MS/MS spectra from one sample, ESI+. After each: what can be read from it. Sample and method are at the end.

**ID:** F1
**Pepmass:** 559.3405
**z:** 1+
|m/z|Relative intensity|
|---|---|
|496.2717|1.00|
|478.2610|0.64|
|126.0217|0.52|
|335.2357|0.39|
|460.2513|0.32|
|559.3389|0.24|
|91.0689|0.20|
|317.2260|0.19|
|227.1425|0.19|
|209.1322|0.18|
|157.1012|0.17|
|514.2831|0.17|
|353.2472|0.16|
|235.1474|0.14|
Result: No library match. Ranked ion formulas (unconfirmed): C28H51N2O7S+ 0.13. Neutral losses: C2H7N to 514.2831. Low-mass fragments fit 157.1012 C12H13+. Elutes at 315 s.

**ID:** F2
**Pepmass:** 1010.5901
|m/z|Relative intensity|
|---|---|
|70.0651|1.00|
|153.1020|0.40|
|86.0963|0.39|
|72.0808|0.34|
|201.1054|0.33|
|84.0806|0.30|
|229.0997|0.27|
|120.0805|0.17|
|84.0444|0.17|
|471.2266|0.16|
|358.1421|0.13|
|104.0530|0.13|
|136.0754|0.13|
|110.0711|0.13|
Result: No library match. No confident formula. Low-mass fragments fit 153.1020 C8H13N2O+, 136.0754 C8H10NO+, 120.0805 C8H10N+, 110.0711 C5H8N3+, 86.0963 C5H12N+, 84.0806 C5H10N+, 84.0444 C4H6NO+, 72.0808 C4H10N+, 70.0651 C4H8N+. Elutes at 315 s.

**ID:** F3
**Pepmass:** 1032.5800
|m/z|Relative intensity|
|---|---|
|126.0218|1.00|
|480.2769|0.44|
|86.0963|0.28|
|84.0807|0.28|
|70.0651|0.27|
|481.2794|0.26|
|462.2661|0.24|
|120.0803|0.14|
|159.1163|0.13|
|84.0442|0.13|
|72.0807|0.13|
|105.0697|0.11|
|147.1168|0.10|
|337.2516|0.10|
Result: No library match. No confident formula. Low-mass fragments fit 159.1163 C12H15+, 147.1168 C11H15+, 120.0803 C8H10N+, 105.0697 C8H9+, 86.0963 C5H12N+, 84.0807 C5H10N+, 84.0442 C4H6NO+, 72.0807 C4H10N+, 70.0651 C4H8N+. Elutes at 318 s.

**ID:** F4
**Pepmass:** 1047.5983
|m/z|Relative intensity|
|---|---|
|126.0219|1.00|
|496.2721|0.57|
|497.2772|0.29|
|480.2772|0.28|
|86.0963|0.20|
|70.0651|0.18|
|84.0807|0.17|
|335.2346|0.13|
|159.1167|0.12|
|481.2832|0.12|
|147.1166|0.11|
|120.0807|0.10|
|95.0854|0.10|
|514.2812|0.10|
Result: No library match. No confident formula. Low-mass fragments fit 159.1167 C12H15+, 147.1166 C11H15+, 120.0807 C8H10N+, 95.0854 C7H11+, 86.0963 C5H12N+, 84.0807 C5H10N+, 70.0651 C4H8N+. Elutes at 319 s.

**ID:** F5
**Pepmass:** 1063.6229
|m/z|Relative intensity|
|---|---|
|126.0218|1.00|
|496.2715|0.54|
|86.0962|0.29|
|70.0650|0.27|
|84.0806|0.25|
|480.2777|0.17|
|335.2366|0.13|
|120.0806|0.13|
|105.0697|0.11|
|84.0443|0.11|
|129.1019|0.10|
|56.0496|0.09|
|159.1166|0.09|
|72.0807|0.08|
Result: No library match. No confident formula. Low-mass fragments fit 159.1166 C12H15+, 129.1019 C6H13N2O+, 120.0806 C8H10N+, 105.0697 C8H9+, 86.0962 C5H12N+, 84.0806 C5H10N+, 84.0443 C4H6NO+, 72.0807 C4H10N+, 70.0650 C4H8N+, 56.0496 C3H6N+. Elutes at 319 s.

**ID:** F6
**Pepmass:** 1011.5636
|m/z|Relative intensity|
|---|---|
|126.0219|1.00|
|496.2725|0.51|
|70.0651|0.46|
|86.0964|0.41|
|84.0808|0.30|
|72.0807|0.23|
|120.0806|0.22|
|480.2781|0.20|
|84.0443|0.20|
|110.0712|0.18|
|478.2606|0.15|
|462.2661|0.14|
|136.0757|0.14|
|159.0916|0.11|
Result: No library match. No confident formula. Low-mass fragments fit 159.0916 C10H11N2+, 136.0757 C8H10NO+, 120.0806 C8H10N+, 110.0712 C5H8N3+, 86.0964 C5H12N+, 84.0808 C5H10N+, 84.0443 C4H6NO+, 72.0807 C4H10N+, 70.0651 C4H8N+. Elutes at 320 s.

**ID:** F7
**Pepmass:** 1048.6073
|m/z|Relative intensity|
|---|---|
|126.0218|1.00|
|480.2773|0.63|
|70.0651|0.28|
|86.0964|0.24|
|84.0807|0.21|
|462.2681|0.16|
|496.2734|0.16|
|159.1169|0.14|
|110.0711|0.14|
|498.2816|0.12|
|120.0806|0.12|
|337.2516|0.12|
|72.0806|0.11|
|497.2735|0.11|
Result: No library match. No confident formula. Low-mass fragments fit 159.1169 C12H15+, 120.0806 C8H10N+, 110.0711 C5H8N3+, 86.0964 C5H12N+, 84.0807 C5H10N+, 72.0806 C4H10N+, 70.0651 C4H8N+. Elutes at 321 s.

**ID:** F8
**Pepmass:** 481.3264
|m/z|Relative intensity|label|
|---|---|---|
|126.0219|1.00||
|446.2896|0.31|C26H40NO5+ (H2O + NH3 lost)|
|463.2711|0.23||
|338.2553|0.15|C19H34N2O3+•|
|462.2651|0.14||
|159.1170|0.14|C12H15+|
|335.2366|0.13|C24H31O+|
|147.1168|0.11|C11H15+|
|337.2526|0.11|C24H33O+|
|119.0851|0.11|C9H11+|
|464.2994|0.11|C26H42NO6+ (NH3 lost)|
|428.2782|0.11|C26H38NO4+ (2 H2O + NH3 lost)|
|133.1008|0.11|C10H13+|
|107.0853|0.11|C8H11+|
Result: Best ion formula, uncertain: C26H45N2O6+. (p = 0.69). Elutes at 322 s.

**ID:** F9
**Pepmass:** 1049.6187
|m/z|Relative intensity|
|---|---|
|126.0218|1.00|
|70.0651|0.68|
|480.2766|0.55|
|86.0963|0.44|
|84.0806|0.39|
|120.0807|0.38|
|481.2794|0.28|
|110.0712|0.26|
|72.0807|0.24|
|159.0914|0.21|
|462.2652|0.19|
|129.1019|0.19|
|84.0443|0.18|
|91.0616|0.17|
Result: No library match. No confident formula. Low-mass fragments fit 159.0914 C10H11N2+, 129.1019 C6H13N2O+, 120.0807 C8H10N+, 110.0712 C5H8N3+, 86.0963 C5H12N+, 84.0806 C5H10N+, 84.0443 C4H6NO+, 72.0807 C4H10N+, 70.0651 C4H8N+. Elutes at 323 s.

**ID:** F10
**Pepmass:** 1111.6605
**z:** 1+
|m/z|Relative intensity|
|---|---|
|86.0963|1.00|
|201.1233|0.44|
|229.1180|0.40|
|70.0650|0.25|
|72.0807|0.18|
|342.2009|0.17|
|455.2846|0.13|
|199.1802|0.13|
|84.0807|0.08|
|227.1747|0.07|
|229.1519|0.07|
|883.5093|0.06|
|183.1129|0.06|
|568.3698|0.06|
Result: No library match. No confident formula. Low-mass fragments fit 86.0963 C5H12N+, 84.0807 C5H10N+, 72.0807 C4H10N+, 70.0650 C4H8N+. Elutes at 324 s.

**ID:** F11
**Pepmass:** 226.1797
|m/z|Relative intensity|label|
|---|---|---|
|226.1797|1.00|C13H24NO2+ (precursor)|
|117.9796|0.92||
|116.9717|0.62||
|161.9696|0.58||
|180.1747|0.49|C12H22N+ (CH2O2 lost)|
|83.0854|0.39|C6H11+|
|55.0545|0.31|C4H7+|
|81.0698|0.28|C6H9+|
|95.0855|0.22|C7H11+|
|69.0699|0.21|C5H9+|
|163.1479|0.21|C12H19+ (CH5NO2 lost)|
|121.1008|0.19|C9H13+|
|179.9798|0.19||
|107.0855|0.16|C8H11+|
Result: Best ion formula, uncertain: C13H24NO2+. (p = 0.81). Elutes at 327 s.
Structure candidates for C13H25NO3 [M+H-H2O]+, most likely first: 0.11 13-amino-13-oxotridecanoic acid, NC(=O)CCCCCCCCCCCC(=O)O (in silico); 0.89 something else

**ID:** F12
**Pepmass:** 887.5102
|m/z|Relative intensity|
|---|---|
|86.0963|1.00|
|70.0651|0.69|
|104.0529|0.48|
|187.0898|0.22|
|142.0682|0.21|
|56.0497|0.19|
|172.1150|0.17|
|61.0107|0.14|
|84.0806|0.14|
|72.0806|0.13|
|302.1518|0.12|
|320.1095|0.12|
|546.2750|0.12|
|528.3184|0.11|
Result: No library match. No confident formula. Low-mass fragments fit 86.0963 C5H12N+, 84.0806 C5H10N+, 72.0806 C4H10N+, 70.0651 C4H8N+, 56.0497 C3H6N+. Elutes at 329 s.

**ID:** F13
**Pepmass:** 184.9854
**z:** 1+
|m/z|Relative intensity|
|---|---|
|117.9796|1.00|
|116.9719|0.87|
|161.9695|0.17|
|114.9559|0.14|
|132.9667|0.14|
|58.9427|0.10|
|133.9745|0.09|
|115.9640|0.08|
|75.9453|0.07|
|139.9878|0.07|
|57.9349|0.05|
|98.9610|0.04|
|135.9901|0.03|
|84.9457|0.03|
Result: Likely inorganic or metal-containing ion. (p = 0.80). Elutes at 329 s.

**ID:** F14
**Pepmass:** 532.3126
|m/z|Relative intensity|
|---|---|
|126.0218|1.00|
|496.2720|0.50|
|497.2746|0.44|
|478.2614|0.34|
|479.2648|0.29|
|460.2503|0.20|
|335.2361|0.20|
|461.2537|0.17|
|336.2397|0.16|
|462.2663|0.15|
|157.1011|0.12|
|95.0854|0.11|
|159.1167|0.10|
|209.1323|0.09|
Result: C26H47N2O7S+; most likely C26H43NO7S as [M+NH4]+. No structure assigned. What was isolated is the M+1 isotope of that ion. (p = 0.91). Elutes at 332 s.

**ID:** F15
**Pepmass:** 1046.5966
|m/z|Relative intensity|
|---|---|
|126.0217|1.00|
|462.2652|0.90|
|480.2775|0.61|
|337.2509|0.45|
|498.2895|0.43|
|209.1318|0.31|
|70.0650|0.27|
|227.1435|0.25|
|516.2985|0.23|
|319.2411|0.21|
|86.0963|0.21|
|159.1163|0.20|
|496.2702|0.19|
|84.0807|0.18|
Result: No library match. No confident formula. Low-mass fragments fit 159.1163 C12H15+, 86.0963 C5H12N+, 84.0807 C5H10N+, 70.0650 C4H8N+. Elutes at 332 s.

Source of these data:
Organism: Mus musculus
Acquired on: Q Exactive
Run details: material: duodenum; extract: 70% methanol; genotype: wild type
Title: BAAT knockout mouse metabolome
Tags: Mouse, bile acid, BAAT
